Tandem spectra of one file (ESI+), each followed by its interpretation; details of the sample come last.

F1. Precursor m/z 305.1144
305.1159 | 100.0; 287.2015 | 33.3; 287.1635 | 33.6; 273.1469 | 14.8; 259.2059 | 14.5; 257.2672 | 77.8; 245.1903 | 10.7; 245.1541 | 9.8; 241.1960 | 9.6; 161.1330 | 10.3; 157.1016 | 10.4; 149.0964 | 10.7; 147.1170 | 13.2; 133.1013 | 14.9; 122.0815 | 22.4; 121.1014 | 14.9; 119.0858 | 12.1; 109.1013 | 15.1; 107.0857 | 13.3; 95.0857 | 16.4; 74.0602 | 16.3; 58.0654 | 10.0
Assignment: Small ions: 161.1330 C12H17+, 157.1016 C12H13+, 149.0964 C10H13O+, 147.1170 C11H15+, 133.1013 C10H13+, 122.0815 C4H12NO3+, 121.1014 C9H13+, 119.0858 C9H11+, 109.1013 C8H13+, 107.0857 C8H11+, 95.0857 C7H11+, 74.0602 C3H8NO+, 58.0654 C3H8N+. RT = 18.0 min

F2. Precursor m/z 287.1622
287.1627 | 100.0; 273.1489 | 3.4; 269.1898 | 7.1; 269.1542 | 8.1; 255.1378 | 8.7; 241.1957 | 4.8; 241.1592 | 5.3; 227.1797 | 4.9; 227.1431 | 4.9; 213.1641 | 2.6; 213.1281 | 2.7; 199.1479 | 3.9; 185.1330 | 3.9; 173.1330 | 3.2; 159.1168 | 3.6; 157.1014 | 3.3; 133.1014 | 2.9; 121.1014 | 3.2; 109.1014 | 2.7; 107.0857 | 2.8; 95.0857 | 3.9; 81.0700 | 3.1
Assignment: Small ions: 173.1330 C13H17+, 159.1168 C12H15+, 133.1014 C10H13+, 121.1014 C9H13+, 109.1014 C8H13+, 107.0857 C8H11+, 95.0857 C7H11+, 81.0700 C6H9+. RT = 18.0 min

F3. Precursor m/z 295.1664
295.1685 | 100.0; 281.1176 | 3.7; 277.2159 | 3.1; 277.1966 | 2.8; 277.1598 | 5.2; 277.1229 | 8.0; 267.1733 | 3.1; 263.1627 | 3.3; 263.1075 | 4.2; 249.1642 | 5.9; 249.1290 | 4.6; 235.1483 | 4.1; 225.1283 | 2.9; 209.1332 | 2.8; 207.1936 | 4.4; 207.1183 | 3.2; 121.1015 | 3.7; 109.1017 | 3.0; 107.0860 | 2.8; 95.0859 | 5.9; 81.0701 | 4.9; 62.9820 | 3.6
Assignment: Composition C18H24NaO2+; not identified further. This ion alone may not settle the call. (p = 0.93). RT = 18.1 min.
Fragment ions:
  81.0701 C6H9+
  95.0859 C7H11+
  107.0860 C8H11+
  109.1017 C8H13+
  121.1015 C9H13+
  209.1332 C16H17+ (C2H7NaO2 lost)
  225.1283 C16H17O+ (C2H7NaO lost)
  235.1483 C18H19+ (H5NaO2 lost)
  267.1733 C17H24NaO+ (CO lost)
  295.1685 C18H24NaO2+ (precursor)

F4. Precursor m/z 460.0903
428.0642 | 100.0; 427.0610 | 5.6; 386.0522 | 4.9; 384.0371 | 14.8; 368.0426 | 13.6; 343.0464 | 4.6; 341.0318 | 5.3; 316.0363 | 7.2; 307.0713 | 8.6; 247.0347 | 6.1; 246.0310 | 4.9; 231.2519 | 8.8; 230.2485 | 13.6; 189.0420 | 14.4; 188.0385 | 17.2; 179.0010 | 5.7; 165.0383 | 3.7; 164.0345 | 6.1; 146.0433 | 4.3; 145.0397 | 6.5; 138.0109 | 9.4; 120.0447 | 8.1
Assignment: Composition C21H17ClFN4O5+; not identified further. The selected precursor is its M+1 isotope peak. RT = 17.7 min

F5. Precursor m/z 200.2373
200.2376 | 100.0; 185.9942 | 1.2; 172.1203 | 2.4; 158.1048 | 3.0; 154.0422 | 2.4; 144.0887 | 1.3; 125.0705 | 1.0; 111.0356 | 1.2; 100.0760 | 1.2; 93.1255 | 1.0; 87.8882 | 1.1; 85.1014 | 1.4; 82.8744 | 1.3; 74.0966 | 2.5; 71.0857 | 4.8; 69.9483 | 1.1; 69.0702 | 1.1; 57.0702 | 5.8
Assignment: Composition C13H30N+; not identified further. RT = 17.8 min

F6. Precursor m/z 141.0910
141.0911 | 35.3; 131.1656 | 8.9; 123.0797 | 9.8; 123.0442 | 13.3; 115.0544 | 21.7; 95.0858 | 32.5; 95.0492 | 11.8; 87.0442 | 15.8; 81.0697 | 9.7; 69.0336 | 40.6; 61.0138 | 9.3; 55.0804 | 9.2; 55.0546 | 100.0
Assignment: Ion C8H13O2+, likely [M+H]+ of C8H12O2; structure open. (p = 0.75). RT = 17.8 min.
Fragment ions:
  55.0546 C4H7+ (C4H6O2 lost)
  69.0336 C4H5O+ (C4H8O lost)
  81.0697 C6H9+ (C2H4O2 lost)
  87.0442 C4H7O2+ (C4H6 lost)
  95.0492 C6H7O+ (C2H6O lost)
  95.0858 C7H11+ (CH2O2 lost)
  123.0797 C8H11O+ (H2O lost)
  141.0911 C8H13O2+ (precursor)

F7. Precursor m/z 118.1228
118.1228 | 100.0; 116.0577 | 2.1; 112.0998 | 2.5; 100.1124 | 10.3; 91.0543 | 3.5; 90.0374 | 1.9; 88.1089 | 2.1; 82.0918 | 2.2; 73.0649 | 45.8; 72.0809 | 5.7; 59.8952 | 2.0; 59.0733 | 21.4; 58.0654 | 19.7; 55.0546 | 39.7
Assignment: Ion C6H16NO+, likely [M+H]+ of C6H15NO; structure open. (p = 0.89). RT = 17.9 min.
Structure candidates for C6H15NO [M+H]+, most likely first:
  0.10 2-(Dimethylamino)-2-methylpropan-1-ol, CN(C)C(C)(C)CO
  0.08 4-(dimethylamino)butan-1-ol, CN(C)CCCCO
  0.82 other
Fragment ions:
  55.0546 C4H7+ (C2H9NO lost)
  58.0654 C3H8N+ (C3H8O lost)
  72.0809 C4H10N+ (C2H6O lost)
  73.0649 C4H9O+ (C2H7N lost)
  100.1124 C6H14N+ (H2O lost)
  118.1228 C6H16NO+ (precursor)

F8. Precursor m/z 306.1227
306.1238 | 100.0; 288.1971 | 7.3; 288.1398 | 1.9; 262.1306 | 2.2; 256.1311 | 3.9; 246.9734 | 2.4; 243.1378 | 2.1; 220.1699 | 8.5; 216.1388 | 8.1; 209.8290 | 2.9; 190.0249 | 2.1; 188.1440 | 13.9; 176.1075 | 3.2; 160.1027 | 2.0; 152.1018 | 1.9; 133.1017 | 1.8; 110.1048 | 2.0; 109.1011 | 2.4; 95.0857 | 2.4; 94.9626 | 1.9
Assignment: Small ions: 133.1017 C10H13+, 109.1011 C8H13+, 95.0857 C7H11+. RT = 18.1 min

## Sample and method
Instrument: Q Exactive HF
Method: LC-HRMS Q Exactive HF, positive mode
Extract: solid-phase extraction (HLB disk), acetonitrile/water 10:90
Material: river surface water
Setting: river, Luxembourg monitoring
Data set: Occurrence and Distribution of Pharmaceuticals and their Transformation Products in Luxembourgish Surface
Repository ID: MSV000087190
